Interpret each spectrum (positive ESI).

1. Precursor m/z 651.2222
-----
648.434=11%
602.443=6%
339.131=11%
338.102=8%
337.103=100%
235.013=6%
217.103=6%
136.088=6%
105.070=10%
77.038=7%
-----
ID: Best ion formula, uncertain: C36H36NaO10+. Retention 6.9 min.

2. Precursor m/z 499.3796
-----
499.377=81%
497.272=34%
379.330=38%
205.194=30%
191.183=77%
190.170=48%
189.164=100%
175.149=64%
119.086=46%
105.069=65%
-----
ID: Composition C32H51O4+; not identified further. Retention 7.1 min.

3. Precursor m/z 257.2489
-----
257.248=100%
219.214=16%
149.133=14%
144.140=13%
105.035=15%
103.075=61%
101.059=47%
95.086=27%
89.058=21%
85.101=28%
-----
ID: Composition C16H33O2+; not identified further. Much of the strong signal is not assigned to this ion. Retention 7.2 min.

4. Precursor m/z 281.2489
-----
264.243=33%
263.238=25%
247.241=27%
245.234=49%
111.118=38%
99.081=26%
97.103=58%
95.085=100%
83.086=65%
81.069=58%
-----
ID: Composition C18H33O2+; not identified further. This scan alone may not settle the call. Retention 6.9 min.
Peaks:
  263.238 C18H31O+ (loss of H2O)
  111.118 C8H15+
  99.081 C6H11O+
  95.085 C7H11+
  83.086 C6H11+
  81.069 C6H9+

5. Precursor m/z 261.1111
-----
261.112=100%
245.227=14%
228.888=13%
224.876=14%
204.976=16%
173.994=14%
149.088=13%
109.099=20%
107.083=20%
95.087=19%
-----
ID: Best ion formula, uncertain: C13H18NaO4+. Retention 6.9 min.

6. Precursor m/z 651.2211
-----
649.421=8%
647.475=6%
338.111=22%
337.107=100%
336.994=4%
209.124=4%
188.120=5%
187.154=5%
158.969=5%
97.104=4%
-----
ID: Best ion formula, uncertain: C36H36NaO10+. This scan alone may not settle the call. Retention 6.9 min.
Peaks:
  337.107 C20H17O5+

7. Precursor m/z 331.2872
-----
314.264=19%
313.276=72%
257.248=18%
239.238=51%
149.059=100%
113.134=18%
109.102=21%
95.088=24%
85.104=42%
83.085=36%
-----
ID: Composition C19H39O4+; not identified further. This scan alone may not settle the call. Retention 6.7 min.

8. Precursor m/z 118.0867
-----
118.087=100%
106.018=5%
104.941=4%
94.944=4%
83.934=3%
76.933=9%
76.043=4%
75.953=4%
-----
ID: Best ion formula, uncertain: C5H12NO2+. Retention 7.1 min.

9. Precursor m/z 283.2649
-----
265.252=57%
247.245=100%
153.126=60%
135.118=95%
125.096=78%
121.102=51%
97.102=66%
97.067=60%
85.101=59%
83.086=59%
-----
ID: Composition C18H35O2+; not identified further. Retention 7.3 min.

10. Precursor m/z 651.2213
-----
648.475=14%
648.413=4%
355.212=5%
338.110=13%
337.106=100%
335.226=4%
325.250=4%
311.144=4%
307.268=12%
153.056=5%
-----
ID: Composition C36H36NaO10+; not identified further. This scan alone may not settle the call. Retention 6.8 min.
Peaks:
  337.106 C18H18NaO5+
  311.144 C23H19O+
  153.056 C8H9O3+

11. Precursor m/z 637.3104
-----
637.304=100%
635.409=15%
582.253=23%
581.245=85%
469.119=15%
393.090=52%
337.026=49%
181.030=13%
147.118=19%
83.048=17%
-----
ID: Best ion formula, uncertain: C33H51O8P2+. This scan alone may not settle the call. Retention 7.1 min.
Structure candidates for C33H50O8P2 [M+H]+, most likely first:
  0.30 CC(C)(C)c1ccc(OP2(=O)OCC3(CO2)COP(=O)(Oc2ccc(C(C)(C)C)cc2C(C)(C)C)OC3)c(C(C)(C)C)c1
  0.70 not listed
Peaks:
  637.304 C33H51O8P2+ precursor
  582.253 C29H44O8P2+•
  581.245 C29H43O8P2+ (loss of C4H8)
  469.119 C21H27O8P2+

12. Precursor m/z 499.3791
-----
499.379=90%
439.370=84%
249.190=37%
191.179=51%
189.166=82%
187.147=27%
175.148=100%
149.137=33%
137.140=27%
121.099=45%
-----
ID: Best ion formula, uncertain: C32H51O4+. Much of the strong signal is not assigned to this ion. Retention 7.1 min.

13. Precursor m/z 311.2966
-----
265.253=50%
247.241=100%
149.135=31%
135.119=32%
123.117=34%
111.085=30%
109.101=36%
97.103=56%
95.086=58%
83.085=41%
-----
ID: Composition C20H39O2+; not identified further. Retention 7.2 min.

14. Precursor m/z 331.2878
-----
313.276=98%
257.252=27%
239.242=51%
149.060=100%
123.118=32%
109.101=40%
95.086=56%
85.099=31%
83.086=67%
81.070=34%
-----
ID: Low-mass fragments fit 109.101 C8H13+, 95.086 C7H11+, 83.086 C6H11+, 81.070 C6H9+. No formula scored well. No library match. Retention 6.7 min.

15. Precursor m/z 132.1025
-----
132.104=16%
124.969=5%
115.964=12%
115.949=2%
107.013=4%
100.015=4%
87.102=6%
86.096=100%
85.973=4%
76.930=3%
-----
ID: [M+H]+ of C6H13NO2; a weak lead is Leucine, CC(C)CC(N)C(=O)O or something close to it. Retention 7.3 min.
Structure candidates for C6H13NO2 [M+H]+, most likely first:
  0.51 Leucine, CC(C)CC(N)C(=O)O
  0.07 Isoleucine, CCC(C)C(N)C(=O)O
  0.42 not listed
Peaks:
  86.096 C5H12N+ (loss of CH2O2)

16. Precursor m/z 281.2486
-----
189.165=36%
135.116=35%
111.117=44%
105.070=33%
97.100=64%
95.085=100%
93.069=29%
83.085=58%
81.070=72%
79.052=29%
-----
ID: Composition C18H33O2+; not identified further. This scan alone may not settle the call. Retention 6.8 min.

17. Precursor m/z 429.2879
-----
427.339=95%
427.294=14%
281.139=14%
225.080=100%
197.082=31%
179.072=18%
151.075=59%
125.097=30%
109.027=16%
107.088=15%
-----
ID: No formula scored well. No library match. Retention 6.6 min.

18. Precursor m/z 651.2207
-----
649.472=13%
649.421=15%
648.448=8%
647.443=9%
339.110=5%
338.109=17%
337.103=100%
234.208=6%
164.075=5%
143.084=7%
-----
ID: Composition C36H36NaO10+; not identified further. This scan alone may not settle the call. Retention 6.8 min.
Peaks:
  338.109 C27H14+•

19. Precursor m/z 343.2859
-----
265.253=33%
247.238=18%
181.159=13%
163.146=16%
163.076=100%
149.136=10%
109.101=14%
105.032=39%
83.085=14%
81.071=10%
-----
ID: Composition C20H39O4+; not identified further. This scan alone may not settle the call. Retention 6.8 min.

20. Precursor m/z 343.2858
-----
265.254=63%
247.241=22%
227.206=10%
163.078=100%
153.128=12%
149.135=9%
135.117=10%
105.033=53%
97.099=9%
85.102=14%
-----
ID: Ion C20H39O4+, likely [M+H]+ of C20H38O4; structure open. This scan alone may not settle the call. Retention 6.8 min.
Peaks:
  265.254 C18H33O+ (loss of C2H6O3)
  153.128 C10H17O+
  135.117 C10H15+
  105.033 C7H5O+
  85.102 C6H13+

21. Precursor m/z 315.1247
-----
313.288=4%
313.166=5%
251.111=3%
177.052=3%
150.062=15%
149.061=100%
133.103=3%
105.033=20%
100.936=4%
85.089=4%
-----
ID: Ion C18H19O5+, likely [M+H]+ of C18H18O5; structure open. This scan alone may not settle the call. Retention 6.7 min.
Structure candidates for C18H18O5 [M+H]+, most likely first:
  0.40 Diethylene glycol dibenzoate, O=C(OCCOCCOC(=O)c1ccccc1)c1ccccc1
  0.60 not listed
Peaks:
  149.061 C9H9O2+
  105.033 C7H5O+

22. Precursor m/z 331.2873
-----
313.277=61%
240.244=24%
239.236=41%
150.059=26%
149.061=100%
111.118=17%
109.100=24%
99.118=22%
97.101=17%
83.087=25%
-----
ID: Mass differences fit H2O to 313.277. Low-mass fragments fit 97.101 C7H13+. No formula scored well. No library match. Retention 6.7 min.

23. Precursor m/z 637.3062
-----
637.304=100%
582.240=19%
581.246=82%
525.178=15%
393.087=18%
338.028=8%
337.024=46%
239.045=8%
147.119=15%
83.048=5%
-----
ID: Best ion formula, uncertain: C33H51O8P2+. Retention 7.1 min.
Structure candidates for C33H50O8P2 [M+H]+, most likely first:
  0.47 CC(C)(C)c1ccc(OP2(=O)OCC3(CO2)COP(=O)(Oc2ccc(C(C)(C)C)cc2C(C)(C)C)OC3)c(C(C)(C)C)c1
  0.53 not listed
Peaks:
  637.304 C33H51O8P2+ precursor
  581.246 C29H43O8P2+ (loss of C4H8)
  393.087 C15H23O8P2+
  337.024 C11H15O8P2+
  239.045 C4H17O7P2+

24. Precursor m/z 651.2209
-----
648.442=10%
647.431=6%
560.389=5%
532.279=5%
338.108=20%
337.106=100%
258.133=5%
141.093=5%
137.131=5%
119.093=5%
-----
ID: Best ion formula, uncertain: C36H36NaO10+. This scan alone may not settle the call. Retention 6.9 min.
Peaks:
  337.106 C18H18NaO5+

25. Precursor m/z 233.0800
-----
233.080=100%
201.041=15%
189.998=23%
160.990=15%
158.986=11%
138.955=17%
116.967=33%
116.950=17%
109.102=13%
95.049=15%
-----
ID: Low-mass fragments fit 109.102 C8H13+. No formula scored well. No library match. Retention 6.7 min.

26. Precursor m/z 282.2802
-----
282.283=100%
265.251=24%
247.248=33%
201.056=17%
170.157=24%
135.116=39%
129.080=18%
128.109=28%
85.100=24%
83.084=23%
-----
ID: No formula scored well. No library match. Retention 6.8 min.

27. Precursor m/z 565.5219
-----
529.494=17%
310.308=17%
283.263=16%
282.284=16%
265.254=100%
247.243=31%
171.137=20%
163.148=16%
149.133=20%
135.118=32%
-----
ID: Composition C36H69O4+; not identified further. Likely class: Fatty Acyls. This scan alone may not settle the call. Retention 7.3 min.
Peaks:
  283.263 C18H35O2+
  265.254 C18H33O+
  247.243 C18H31+
  163.148 C12H19+
  149.133 C11H17+
  135.118 C10H15+

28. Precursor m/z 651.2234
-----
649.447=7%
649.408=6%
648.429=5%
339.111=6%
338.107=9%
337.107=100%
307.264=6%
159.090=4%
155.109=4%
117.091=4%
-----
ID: Best ion formula, uncertain: C36H36NaO10+. Retention 6.8 min.
Peaks:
  117.091 C6H13O2+

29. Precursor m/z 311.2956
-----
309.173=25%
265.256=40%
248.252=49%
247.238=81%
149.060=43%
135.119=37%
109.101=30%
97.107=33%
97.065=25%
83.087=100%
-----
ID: Composition C20H39O2+; not identified further. Much of the strong signal is not assigned to this ion. Retention 7.3 min.

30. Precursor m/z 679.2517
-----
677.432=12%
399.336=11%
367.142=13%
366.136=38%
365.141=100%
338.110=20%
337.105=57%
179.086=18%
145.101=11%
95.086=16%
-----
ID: Low-mass fragments fit 145.101 C11H13+, 95.086 C7H11+. No formula scored well. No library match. Retention 7.0 min.

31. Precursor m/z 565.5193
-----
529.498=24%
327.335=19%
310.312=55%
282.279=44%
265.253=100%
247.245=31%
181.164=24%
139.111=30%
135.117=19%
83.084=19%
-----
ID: Composition C36H69O4+; not identified further. This scan alone may not settle the call. Retention 7.3 min.

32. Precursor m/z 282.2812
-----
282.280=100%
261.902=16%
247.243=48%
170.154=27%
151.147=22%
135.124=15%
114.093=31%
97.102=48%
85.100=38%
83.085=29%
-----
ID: Best ion formula, uncertain: C18H36NO+. Retention 6.7 min.

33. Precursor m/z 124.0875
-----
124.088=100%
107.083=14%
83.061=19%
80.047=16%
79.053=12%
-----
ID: Composition C6H10N3+; not identified further. This scan alone may not settle the call. Retention 6.9 min.

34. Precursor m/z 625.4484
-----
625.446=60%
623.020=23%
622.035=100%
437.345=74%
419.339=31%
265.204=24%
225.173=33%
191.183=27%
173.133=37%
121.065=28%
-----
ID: Low-mass fragments fit 173.133 C13H17+, 121.065 C8H9O+. No formula scored well. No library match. Retention 6.7 min.

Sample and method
Organism: Homo sapiens
MS platform: maXis
Material: stool
Cesarean delivery: No
Treatment: antibiotic use: <6 months
Extract: 90% ethanol
Clinical group: rotavirus vaccine non-responder
Study: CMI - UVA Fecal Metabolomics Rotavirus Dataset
